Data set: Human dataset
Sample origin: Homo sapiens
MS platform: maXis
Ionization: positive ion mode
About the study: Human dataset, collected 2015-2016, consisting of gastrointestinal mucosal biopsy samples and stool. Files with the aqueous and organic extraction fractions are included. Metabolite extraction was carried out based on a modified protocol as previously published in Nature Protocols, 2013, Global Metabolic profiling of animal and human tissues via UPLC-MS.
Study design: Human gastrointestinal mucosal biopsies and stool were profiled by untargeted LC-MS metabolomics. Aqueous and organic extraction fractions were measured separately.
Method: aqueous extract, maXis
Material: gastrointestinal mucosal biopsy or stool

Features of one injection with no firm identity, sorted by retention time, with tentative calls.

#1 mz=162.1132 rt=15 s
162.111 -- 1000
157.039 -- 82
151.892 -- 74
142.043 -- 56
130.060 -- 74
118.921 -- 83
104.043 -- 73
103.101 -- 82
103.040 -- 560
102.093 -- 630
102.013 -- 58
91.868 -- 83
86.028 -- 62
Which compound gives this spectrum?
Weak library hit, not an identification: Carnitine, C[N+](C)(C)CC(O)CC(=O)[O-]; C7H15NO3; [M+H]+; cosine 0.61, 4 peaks. Ranked ion formulas (unconfirmed): C7H16NO3+ (score 0.22, explains 36%). Losses from the precursor: C3H9N to 103.040, C2H4O2 to 102.093. By mass alone: 102.093 C5H12NO+.

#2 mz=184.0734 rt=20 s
184.073 -- 533 precursor
171.097 -- 59
170.915 -- 56
166.065 -- 93 C5H13NO3P+
159.975 -- 59
151.012 -- 69
136.936 -- 71
136.076 -- 103
126.965 -- 52
126.005 -- 72
125.000 -- 953 C2H6O4P+
123.061 -- 94
123.041 -- 84
118.922 -- 112
107.047 -- 60
105.114 -- 71
104.105 -- 98
102.934 -- 57
102.047 -- 52
98.985 -- 1000 H4O4P+
91.053 -- 57
69.005 -- 52
Which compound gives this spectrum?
The ion is C5H15NO4P+. This scan alone may not settle the call.

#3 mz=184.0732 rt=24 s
166.059 -- 97
160.911 -- 104
151.059 -- 104
147.047 -- 126
141.957 -- 100
136.076 -- 518
132.972 -- 102
131.976 -- 99
126.022 -- 204
125.001 -- 1000 C2H6O4P+
123.044 -- 158
119.049 -- 385
118.064 -- 137
116.972 -- 330
107.053 -- 145
100.968 -- 88
98.986 -- 396 H4O4P+
98.960 -- 97
97.969 -- 193
95.051 -- 170
93.064 -- 91
91.056 -- 366
Annotation?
The ion is C5H15NO4P+. This scan alone may not settle the call.

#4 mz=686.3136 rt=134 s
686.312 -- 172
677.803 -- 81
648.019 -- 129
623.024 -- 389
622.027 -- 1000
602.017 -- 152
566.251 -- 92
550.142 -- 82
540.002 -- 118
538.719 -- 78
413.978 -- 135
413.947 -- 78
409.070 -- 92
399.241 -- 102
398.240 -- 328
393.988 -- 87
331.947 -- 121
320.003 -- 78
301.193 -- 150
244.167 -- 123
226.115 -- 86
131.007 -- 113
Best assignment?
The ion is C29H48N7O10S+. This scan alone may not settle the call. Much of the strong signal is not assigned to this ion.

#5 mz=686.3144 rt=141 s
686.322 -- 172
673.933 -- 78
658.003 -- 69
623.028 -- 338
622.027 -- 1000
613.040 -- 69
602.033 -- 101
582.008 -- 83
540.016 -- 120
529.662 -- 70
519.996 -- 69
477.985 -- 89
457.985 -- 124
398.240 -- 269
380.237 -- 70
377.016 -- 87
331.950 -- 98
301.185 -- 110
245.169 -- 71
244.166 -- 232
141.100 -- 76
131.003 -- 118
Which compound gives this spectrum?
The ion is C29H48N7O10S+. This scan alone may not settle the call. Much of the strong signal is not assigned to this ion.

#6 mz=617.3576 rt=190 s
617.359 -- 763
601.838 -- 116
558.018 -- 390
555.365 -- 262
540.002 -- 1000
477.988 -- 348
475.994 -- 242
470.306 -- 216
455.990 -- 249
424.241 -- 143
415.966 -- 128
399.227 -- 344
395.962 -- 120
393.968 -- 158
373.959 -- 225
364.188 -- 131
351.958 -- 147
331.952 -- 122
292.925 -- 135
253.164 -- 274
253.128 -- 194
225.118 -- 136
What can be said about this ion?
Ion formula probably C26H49N8O9+. This scan alone may not settle the call. Much of the strong signal is not assigned to this ion.

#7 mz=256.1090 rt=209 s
240.095 -- 301
239.101 -- 142
238.098 -- 1000
220.087 -- 85
184.053 -- 90 C9H11ClNO+
182.037 -- 80 C9H9ClNO+
169.047 -- 248
168.037 -- 119
167.049 -- 849
167.024 -- 170
166.041 -- 589 C9H9ClN+
152.024 -- 69
151.025 -- 59
150.023 -- 90
141.028 -- 207
140.033 -- 113
139.031 -- 887 C8H8Cl+
132.079 -- 378
131.073 -- 994
130.065 -- 307 C9H8N+
115.053 -- 79 C9H7+
103.054 -- 294 C8H7+
Best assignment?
[M+H]+ of C13H18ClNO2, probably Radafaxine, CC1NC(C)(C)COC1(O)c1cccc(Cl)c1. Likely class: Oxazinanes.
Structure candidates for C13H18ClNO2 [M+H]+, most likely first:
- Radafaxine, CC1NC(C)(C)COC1(O)c1cccc(Cl)c1 (0.77)
- hydroxybupropion, CC(NC(C)(C)CO)C(=O)c1cccc(Cl)c1 (0.12)
- 2-(4-chlorophenyl)-3,5,5-trimethylmorpholin-2-ol, CC1NC(C)(C)COC1(O)c1ccc(Cl)cc1 (0.04)
- not listed (0.07)

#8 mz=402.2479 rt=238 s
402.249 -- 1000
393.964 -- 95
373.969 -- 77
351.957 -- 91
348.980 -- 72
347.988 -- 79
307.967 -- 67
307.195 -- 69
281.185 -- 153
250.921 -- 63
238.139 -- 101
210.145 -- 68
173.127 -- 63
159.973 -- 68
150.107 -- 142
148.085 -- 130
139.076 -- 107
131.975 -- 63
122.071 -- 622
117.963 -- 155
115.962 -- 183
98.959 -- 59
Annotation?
[M+H]+ of C21H31N5O3; best candidate, uncertain: 6-hydroxy buspirone, O=C1CC2(CCCC2)C(O)C(=O)N1CCCCN1CCN(c2ncccn2)CC1.

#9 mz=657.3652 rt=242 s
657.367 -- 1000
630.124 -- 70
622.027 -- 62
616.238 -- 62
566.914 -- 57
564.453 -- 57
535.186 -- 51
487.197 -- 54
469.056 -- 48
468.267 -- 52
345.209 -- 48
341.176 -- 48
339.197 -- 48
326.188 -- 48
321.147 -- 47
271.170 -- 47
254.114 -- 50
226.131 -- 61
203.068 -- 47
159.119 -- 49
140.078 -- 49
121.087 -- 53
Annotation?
The ion is C28H58NaO15+. Another ion of the same compound would help confirm this.

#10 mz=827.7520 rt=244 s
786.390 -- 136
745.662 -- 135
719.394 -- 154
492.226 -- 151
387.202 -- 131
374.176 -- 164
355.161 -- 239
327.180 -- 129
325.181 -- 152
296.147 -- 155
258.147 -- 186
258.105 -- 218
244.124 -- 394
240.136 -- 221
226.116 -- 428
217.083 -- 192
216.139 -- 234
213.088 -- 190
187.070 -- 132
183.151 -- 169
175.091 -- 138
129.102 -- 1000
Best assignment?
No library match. No confident formula.

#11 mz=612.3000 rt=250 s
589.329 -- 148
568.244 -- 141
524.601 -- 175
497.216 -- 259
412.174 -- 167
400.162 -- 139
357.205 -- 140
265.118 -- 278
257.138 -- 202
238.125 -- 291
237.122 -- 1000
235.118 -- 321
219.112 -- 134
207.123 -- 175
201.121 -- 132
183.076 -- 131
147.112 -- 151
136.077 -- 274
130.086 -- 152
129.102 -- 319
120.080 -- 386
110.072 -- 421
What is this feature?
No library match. No confident formula. By mass alone: 147.112 C6H15N2O2+, 136.077 C8H10NO+.

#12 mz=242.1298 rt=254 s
188.068 -- 23
186.069 -- 51 C9H13ClNO+ from *NC(C)C(O)c1cccc(Cl)c1
170.054 -- 236
169.058 -- 116
168.057 -- 1000 C9H11ClN+
155.031 -- 28
153.031 -- 65
152.031 -- 51
151.030 -- 222
133.088 -- 81
132.078 -- 49
131.075 -- 47
130.068 -- 37
127.027 -- 22
117.066 -- 42
116.062 -- 277
115.055 -- 213 C9H7+
114.955 -- 28
What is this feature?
[M+H]+ of C13H20ClNO, probably threo-Dihydrobupropion, CC(NC(C)(C)C)C(O)c1cccc(Cl)c1. Likely class: Benzene and substituted derivatives.
Structure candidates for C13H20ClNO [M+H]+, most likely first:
- threo-Dihydrobupropion, CC(NC(C)(C)C)C(O)c1cccc(Cl)c1 (0.83)
- not listed (0.17)

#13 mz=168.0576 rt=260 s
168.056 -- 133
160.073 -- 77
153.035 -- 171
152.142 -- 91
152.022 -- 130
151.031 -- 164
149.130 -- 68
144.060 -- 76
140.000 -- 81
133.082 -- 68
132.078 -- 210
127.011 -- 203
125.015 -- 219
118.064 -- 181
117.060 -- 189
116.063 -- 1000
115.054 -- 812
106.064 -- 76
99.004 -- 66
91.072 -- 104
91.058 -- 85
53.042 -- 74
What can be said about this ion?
Ion formula probably C9H11ClN+. Another ion of the same compound would help confirm this.

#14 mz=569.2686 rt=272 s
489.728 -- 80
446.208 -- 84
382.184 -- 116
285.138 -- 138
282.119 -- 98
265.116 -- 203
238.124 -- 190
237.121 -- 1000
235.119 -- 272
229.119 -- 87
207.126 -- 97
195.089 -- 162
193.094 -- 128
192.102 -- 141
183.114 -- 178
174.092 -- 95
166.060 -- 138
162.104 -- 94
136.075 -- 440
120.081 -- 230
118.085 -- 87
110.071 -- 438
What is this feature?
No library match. No confident formula. By mass alone: 120.081 C8H10N+.

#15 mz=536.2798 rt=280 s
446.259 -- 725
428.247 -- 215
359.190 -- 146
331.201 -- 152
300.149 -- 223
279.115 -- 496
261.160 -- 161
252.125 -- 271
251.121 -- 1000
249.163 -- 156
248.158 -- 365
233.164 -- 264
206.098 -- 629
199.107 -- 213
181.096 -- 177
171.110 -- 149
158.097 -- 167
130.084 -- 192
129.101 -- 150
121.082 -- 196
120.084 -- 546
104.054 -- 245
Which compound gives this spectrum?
Ion formula probably C28H42NO9+. This spectrum alone may not be enough to confirm it.

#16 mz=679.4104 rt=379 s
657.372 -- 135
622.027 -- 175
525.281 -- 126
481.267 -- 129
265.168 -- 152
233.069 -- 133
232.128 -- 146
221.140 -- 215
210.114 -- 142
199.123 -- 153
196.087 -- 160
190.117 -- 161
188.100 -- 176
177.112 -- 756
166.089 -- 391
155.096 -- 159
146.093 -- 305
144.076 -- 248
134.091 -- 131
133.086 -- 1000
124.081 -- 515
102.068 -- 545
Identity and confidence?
Ion formula probably C30H63O16+. This scan alone may not settle the call.

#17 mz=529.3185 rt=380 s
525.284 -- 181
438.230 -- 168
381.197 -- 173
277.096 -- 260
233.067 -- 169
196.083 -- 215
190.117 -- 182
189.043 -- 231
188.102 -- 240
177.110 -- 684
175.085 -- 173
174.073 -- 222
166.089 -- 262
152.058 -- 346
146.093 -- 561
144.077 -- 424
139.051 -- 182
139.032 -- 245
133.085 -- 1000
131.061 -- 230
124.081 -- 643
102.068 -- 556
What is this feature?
Ion formula probably C24H49O12+. Another ion of the same compound would help confirm this. Much of the strong signal is not assigned to this ion.

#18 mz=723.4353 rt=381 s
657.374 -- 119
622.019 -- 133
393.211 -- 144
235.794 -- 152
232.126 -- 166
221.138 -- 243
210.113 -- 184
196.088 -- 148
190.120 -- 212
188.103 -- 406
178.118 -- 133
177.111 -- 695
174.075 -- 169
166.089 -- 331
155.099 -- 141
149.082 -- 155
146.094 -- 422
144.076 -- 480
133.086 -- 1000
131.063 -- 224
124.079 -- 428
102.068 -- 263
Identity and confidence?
Likely HO-PEG16-OH, OCCOCCOCCOCCOCCOCCOCCOCCOCCOCCOCCOCCOCCOCCOCCOCCO or a close isomer (C32H66O17, [M+H]+).

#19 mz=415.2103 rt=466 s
333.144 -- 66
331.206 -- 72
322.214 -- 66
313.203 -- 76
301.969 -- 70
257.083 -- 65 C15H13O4+
256.987 -- 69
241.979 -- 80
201.987 -- 73
174.974 -- 76
170.998 -- 72
169.018 -- 64
144.979 -- 80
135.079 -- 177
133.061 -- 125
120.089 -- 178
119.085 -- 1000 C9H11+
118.082 -- 70
107.087 -- 72 C8H11+
104.066 -- 68
102.921 -- 64
91.055 -- 66 C7H7+
Identity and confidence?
Ion formula probably C24H31O6+.

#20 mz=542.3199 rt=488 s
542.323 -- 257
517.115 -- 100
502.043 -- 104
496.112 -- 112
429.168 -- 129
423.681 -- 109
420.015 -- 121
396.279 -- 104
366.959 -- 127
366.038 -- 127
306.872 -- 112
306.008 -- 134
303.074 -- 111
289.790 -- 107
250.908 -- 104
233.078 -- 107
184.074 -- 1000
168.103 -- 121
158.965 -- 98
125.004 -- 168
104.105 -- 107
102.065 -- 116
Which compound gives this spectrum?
A weak lead: LPC 20:5, C28H48NO7P, [M+H]+.

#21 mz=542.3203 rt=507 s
542.320 -- 132 precursor
524.641 -- 32
502.335 -- 42 C26H49NO6P+
485.258 -- 48
484.252 -- 189
483.246 -- 1000 C23H41NaO7P+
473.210 -- 33
444.184 -- 26
439.217 -- 26
359.253 -- 62
345.180 -- 27
338.277 -- 48
338.220 -- 31
337.273 -- 164
184.072 -- 155
177.113 -- 34
162.953 -- 27
146.982 -- 252 C2H5NaO4P+
131.058 -- 29
109.103 -- 41 C8H13+
105.110 -- 38
104.108 -- 237 C5H14NO+
What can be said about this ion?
C26H50NNaO7P+; most likely C26H50NO7P as [M+Na]+. No structure assigned. Likely class: Glycerophospholipids.

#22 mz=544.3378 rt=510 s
544.339 -- 136 precursor
542.315 -- 43
527.318 -- 27
526.329 -- 37
484.248 -- 51
483.245 -- 96
258.109 -- 45 C8H21NO6P+
185.078 -- 99
184.073 -- 1000 C5H15NO4P+
166.067 -- 22
146.983 -- 57
125.000 -- 87 C2H6O4P+
105.109 -- 31
104.108 -- 252 C5H14NO+
Annotation?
Likely the lipid LPC 20:4 (C28H50NO7P, [M+H]+).
